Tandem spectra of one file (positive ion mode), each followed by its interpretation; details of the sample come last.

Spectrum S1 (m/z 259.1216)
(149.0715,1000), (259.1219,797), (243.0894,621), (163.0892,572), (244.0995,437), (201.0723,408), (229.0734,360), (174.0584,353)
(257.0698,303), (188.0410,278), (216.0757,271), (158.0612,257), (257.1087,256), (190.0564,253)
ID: Candidate ion formulas, none certain: C10H19N4O2S+ 0.20; C11H20N2O3P+ 0.11. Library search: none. RT 3.8 min.

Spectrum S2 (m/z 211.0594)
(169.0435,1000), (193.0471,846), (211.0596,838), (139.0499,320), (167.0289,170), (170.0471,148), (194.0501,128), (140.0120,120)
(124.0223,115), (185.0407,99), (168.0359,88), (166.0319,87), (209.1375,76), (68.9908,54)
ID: Precursor loses H2O to 193.0471. Small ions: 139.0499 C6H7N2O2+. Formula: undetermined. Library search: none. RT 4.1 min.

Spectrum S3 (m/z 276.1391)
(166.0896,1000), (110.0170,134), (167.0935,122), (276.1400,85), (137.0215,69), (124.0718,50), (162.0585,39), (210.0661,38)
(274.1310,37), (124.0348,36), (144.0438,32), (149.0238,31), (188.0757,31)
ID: Candidate ion formulas, none certain: C11H22N3O3S+ 0.10. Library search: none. RT 4.2 min.

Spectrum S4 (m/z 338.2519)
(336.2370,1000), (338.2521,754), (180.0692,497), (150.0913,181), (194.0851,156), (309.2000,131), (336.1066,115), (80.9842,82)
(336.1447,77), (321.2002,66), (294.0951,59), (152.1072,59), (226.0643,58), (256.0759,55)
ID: Ion formula probably C20H36NOS+. RT 4.5 min.

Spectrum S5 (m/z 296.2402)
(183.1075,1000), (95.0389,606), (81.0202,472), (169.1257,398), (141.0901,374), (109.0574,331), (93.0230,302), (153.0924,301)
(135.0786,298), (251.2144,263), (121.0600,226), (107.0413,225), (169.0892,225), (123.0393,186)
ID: Formula: undetermined. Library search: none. RT 5.0 min.

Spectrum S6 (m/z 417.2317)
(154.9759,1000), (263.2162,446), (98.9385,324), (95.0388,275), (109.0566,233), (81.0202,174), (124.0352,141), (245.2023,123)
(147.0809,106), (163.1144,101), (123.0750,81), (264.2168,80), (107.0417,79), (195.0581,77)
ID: Formula: undetermined. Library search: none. RT 5.1 min.

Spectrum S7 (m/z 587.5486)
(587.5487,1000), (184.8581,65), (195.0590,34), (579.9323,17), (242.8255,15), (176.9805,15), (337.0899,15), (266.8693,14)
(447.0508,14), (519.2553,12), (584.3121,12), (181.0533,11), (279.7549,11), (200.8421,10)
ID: Likely inorganic or metal-containing ion. This scan alone may not settle the call. RT 6.9 min.

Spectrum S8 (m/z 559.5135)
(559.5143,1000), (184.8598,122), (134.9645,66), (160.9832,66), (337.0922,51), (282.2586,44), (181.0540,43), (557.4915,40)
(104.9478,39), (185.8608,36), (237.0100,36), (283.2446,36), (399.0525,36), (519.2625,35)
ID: Likely inorganic or metal-containing ion. This scan alone may not settle the call. RT 7.3 min.

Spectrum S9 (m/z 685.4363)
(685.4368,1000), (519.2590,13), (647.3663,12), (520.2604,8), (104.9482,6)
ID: Ion formula probably C42H63NaO4P+. Another ion of the same compound would help confirm this. RT 7.8 min.

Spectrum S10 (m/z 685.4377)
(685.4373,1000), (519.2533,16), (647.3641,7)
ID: Ion formula probably C42H63NaO4P+. Another ion of the same compound would help confirm this. RT 7.9 min.

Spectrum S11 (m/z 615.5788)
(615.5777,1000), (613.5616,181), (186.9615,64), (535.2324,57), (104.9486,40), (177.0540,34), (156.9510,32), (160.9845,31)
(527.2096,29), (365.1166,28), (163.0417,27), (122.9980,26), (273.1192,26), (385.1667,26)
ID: Likely inorganic or metal-containing ion. This scan alone may not settle the call. RT 8.1 min.

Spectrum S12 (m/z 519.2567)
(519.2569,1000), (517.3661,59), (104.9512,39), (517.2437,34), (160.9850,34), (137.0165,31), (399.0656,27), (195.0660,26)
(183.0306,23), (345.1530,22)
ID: Ion formula probably C26H40NaO9+. This scan alone may not settle the call. RT 8.8 min.

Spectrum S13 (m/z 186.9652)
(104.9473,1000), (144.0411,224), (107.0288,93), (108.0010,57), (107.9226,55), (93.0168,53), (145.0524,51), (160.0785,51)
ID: Likely inorganic or metal-containing ion. This scan alone may not settle the call. RT 9.2 min.

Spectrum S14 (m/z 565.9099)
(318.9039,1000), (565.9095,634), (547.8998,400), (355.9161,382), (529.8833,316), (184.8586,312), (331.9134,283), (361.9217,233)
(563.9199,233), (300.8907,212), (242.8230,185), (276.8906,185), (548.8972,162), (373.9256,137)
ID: Likely inorganic or metal-containing ion. RT 9.3 min.

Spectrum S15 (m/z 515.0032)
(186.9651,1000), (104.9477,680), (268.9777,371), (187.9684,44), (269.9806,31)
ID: Likely inorganic or metal-containing ion. RT 9.4 min.

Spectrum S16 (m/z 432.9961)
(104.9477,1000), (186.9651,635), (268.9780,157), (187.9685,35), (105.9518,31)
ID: Likely inorganic or metal-containing ion. RT 9.4 min.

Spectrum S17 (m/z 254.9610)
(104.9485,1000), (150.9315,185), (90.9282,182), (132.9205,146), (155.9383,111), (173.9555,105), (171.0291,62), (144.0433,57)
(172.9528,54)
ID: Likely inorganic or metal-containing ion. RT 9.5 min.

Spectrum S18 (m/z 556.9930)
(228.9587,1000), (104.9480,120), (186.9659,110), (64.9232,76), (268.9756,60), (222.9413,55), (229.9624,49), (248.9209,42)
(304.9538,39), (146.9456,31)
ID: Likely inorganic or metal-containing ion. RT 9.5 min.

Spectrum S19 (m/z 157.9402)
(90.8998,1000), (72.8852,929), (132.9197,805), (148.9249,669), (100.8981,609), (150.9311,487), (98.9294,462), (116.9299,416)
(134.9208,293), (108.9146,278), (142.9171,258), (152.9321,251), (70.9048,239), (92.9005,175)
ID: Likely inorganic or metal-containing ion. RT 9.6 min.

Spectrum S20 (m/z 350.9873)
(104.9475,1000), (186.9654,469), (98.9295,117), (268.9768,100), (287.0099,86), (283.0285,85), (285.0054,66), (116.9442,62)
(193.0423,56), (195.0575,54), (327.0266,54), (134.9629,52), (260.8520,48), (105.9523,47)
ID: Likely inorganic or metal-containing ion. RT 9.6 min.

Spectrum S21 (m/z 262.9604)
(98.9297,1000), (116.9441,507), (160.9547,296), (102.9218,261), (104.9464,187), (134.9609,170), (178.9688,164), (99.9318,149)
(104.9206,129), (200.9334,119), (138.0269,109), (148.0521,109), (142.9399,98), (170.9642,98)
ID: Likely inorganic or metal-containing ion. This scan alone may not settle the call. RT 9.6 min.

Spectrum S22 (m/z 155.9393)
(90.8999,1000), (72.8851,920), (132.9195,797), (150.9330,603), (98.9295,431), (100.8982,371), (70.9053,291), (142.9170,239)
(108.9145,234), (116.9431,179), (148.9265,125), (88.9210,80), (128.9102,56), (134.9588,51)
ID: Likely inorganic or metal-containing ion. RT 9.6 min.

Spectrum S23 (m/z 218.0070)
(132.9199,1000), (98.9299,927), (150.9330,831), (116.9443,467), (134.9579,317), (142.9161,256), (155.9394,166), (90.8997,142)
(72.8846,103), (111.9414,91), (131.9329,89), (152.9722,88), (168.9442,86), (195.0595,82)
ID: Likely inorganic or metal-containing ion. RT 9.7 min.

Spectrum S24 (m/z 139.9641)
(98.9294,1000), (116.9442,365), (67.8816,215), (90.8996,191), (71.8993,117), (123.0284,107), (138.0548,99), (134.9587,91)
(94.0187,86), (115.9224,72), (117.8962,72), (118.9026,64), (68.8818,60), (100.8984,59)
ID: Likely inorganic or metal-containing ion. RT 9.7 min.

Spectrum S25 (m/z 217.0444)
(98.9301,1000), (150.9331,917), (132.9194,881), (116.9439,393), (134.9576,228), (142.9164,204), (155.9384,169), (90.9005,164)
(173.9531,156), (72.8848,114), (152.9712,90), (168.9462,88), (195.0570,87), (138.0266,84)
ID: Likely inorganic or metal-containing ion. RT 10.0 min.

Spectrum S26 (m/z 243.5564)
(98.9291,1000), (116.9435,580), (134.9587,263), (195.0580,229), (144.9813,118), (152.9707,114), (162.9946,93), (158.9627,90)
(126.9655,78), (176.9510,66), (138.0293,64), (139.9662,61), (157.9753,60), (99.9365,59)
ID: Likely inorganic or metal-containing ion. RT 10.0 min.

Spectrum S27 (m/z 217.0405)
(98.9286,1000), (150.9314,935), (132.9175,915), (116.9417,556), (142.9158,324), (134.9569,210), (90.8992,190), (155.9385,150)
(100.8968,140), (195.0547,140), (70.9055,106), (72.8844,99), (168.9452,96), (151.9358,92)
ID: Likely inorganic or metal-containing ion. RT 10.0 min.

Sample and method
Source: Paenibacillus peoriae
Mass spectrometer: impact HD
Study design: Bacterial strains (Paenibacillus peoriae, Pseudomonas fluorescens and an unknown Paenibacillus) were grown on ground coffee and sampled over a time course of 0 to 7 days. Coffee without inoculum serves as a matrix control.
Time: day 0
Material: ground coffee culture extract
Extract: 50% methanol in water
Study: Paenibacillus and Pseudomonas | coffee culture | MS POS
